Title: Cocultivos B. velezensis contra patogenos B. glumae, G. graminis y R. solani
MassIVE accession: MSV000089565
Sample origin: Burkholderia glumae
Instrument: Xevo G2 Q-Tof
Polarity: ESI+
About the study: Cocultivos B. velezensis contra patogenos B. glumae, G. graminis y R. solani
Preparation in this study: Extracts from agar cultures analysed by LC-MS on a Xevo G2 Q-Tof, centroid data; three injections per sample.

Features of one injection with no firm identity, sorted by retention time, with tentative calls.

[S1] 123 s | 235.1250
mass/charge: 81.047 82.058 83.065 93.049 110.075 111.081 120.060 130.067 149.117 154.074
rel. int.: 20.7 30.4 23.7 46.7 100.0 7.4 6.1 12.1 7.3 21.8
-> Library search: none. No formula scored well. By mass alone: 130.067 C9H8N+.

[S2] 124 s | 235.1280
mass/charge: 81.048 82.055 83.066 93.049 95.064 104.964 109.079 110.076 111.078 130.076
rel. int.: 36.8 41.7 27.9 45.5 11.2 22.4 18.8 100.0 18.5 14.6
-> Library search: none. No formula scored well.

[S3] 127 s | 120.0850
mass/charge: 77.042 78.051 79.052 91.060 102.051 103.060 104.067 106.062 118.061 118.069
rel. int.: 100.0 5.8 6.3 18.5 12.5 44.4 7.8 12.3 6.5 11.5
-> Tentative composition C5H14NS+. This spectrum alone may not be enough to confirm it.
Peaks: 77.042: C3H9S+ (loss of C2H5N)

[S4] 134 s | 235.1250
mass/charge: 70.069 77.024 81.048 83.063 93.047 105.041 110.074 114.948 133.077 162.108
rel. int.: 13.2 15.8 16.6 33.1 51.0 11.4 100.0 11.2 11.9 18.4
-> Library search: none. No formula scored well.

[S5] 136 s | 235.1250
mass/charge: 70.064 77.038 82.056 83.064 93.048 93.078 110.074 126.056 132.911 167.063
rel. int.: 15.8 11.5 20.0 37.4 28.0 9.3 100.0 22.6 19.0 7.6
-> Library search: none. No formula scored well. By mass alone: 77.038 C6H5+.

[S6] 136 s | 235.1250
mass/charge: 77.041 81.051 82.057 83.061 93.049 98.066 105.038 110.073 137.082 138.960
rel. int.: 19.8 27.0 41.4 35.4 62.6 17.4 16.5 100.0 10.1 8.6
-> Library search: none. No formula scored well. By mass alone: 83.061 C4H7N2+.

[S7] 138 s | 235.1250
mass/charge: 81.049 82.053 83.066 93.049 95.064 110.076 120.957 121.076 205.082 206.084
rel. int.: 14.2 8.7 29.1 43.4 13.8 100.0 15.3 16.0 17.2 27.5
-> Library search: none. No formula scored well. By mass alone: 121.076 C7H9N2+.

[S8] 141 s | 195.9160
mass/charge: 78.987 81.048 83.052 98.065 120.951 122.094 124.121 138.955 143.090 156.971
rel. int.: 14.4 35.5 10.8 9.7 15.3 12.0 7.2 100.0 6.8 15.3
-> Likely inorganic or metal-containing ion. A better scan would help confirm this.

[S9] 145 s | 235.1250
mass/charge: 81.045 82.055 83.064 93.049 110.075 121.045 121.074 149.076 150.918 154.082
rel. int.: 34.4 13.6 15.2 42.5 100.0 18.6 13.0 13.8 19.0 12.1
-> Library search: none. No formula scored well. By mass alone: 81.045 C4H5N2+.

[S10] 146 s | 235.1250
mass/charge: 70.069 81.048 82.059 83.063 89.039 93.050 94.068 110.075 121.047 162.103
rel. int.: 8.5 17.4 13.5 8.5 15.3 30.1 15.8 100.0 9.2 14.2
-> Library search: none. No formula scored well. By mass alone: 89.039 C7H5+.

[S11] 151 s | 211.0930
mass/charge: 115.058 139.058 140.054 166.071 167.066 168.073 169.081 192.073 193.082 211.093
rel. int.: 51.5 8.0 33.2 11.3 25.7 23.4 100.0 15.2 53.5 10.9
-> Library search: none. No formula scored well. Mass differences fit H2O to 193.082, C2H2O to 169.081, CH3NO to 166.071.

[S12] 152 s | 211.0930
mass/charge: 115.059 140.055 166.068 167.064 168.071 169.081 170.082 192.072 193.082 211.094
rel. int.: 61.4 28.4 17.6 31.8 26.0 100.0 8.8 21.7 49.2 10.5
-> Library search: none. No formula scored well. Mass differences fit H2O to 193.082, C2H2O to 169.081.

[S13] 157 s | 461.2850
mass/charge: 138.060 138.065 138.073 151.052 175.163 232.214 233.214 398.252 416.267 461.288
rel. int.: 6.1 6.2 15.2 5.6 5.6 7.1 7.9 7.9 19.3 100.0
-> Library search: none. No formula scored well.

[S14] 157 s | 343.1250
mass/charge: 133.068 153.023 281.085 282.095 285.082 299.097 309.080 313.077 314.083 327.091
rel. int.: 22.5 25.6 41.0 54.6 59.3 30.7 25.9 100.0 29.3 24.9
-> Likely metal adduct ion.

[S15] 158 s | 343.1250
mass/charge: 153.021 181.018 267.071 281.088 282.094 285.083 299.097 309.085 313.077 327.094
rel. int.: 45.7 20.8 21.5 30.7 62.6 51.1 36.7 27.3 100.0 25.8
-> Likely metal adduct ion.

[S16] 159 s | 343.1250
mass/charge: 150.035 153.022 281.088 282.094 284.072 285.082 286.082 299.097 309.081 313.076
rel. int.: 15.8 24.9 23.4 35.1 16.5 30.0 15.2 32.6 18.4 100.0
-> Likely metal adduct ion.

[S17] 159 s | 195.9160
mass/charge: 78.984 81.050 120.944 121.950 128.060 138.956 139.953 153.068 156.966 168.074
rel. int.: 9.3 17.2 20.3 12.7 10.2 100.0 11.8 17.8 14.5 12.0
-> Likely inorganic or metal-containing ion. A better scan would help confirm this.

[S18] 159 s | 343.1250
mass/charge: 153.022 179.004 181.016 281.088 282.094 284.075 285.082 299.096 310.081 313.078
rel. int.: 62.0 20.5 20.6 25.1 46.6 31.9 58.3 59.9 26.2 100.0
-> Likely metal adduct ion.

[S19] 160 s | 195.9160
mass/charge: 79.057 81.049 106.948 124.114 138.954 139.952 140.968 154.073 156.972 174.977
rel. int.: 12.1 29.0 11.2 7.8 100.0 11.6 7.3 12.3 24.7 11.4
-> Likely inorganic or metal-containing ion. A better scan would help confirm this.

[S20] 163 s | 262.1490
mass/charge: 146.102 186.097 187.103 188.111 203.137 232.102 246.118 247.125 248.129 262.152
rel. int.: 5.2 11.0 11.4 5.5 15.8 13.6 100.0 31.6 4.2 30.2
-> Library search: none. Tentative formulas, best first: C12H24NO3S+ (score 0.62, explains 55%). Top candidate: [M+H]+ of C12H23NO3S. Assuming C12H24NO3S+: fragment formulas: 246.118 C11H20NO3S+, 232.102 C10H18NO3S+, 188.111 C9H18NOS+.

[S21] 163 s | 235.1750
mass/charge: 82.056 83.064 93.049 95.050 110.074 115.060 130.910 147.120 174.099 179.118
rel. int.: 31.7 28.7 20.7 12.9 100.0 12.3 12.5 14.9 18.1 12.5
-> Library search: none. No formula scored well.

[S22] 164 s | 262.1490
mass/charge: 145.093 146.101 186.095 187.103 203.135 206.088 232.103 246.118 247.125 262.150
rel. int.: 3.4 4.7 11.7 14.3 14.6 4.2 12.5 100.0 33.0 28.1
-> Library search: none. Tentative formulas, best first: C12H24NO3S+ (score 0.75, explains 69%). Top candidate: [M+H]+ of C12H23NO3S. Assuming C12H24NO3S+: assigned ions: 246.118 C11H20NO3S+, 186.095 C9H16NOS+, 146.101 C7H16NS+.

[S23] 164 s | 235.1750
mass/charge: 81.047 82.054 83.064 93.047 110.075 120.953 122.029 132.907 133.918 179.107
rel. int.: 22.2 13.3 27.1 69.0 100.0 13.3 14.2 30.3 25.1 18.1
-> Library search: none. No formula scored well.

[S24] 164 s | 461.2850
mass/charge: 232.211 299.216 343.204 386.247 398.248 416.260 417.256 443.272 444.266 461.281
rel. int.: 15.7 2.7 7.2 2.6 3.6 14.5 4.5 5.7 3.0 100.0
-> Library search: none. No formula scored well. Mass differences fit H2O to 443.272.

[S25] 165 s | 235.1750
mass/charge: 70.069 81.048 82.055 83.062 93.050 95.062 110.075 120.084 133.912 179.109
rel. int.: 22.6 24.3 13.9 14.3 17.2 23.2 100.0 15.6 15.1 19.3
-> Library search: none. No formula scored well.

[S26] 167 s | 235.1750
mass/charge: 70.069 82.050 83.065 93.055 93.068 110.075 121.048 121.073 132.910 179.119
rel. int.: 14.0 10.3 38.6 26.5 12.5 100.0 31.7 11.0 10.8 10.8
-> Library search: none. No formula scored well.

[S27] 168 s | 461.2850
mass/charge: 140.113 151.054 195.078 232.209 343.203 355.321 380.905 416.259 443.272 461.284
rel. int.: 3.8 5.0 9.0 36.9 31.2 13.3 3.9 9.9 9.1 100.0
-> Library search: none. No formula scored well.

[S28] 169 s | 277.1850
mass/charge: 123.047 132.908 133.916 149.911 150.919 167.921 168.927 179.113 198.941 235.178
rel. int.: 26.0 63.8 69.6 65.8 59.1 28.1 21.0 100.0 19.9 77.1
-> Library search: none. No formula scored well.

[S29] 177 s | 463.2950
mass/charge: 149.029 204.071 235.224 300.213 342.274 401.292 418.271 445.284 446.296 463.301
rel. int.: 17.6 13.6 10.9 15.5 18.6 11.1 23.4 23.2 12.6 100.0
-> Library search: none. No formula scored well. Mass differences fit H2O to 445.284, CH3NO to 418.271.

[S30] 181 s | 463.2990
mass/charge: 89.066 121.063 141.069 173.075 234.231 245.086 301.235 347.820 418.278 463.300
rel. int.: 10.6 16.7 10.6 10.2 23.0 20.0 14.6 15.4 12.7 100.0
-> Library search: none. No formula scored well. Mass differences fit CH3NO to 418.278.

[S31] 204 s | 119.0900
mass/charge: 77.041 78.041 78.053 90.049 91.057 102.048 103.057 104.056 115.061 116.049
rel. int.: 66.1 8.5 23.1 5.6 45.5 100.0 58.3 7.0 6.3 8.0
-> Ion C6H15S+, likely [M+H]+ of C6H14S; structure open.

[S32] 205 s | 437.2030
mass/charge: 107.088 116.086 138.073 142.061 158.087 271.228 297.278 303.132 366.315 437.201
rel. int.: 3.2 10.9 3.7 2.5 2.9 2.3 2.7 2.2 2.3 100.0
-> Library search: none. No formula scored well.

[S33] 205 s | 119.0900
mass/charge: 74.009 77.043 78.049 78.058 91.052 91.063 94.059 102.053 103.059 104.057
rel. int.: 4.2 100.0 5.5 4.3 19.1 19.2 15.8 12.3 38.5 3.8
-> Ion C6H15S+, likely [M+H]+ of C6H14S; structure open. A better scan would help confirm this.
Candidates for C6H14S [M+H]+, with the chance of each: Propyl sulfide, CCCSCCC, p=0.20; 1-hexanethiol, CCCCCCS, p=0.15; 1,1-dimethylthiolane, CS1(C)CCCC1, p=0.07; not listed, p=0.58
Peaks: 103.059: C5H11S+ (loss of CH4); 77.043: C3H9S+ (loss of C3H6)

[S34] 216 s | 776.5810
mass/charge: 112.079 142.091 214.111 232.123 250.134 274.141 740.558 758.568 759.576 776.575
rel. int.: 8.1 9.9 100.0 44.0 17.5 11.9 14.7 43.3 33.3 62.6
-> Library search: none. No formula scored well. Mass differences fit H2O to 758.568, 2 H2O to 740.558.
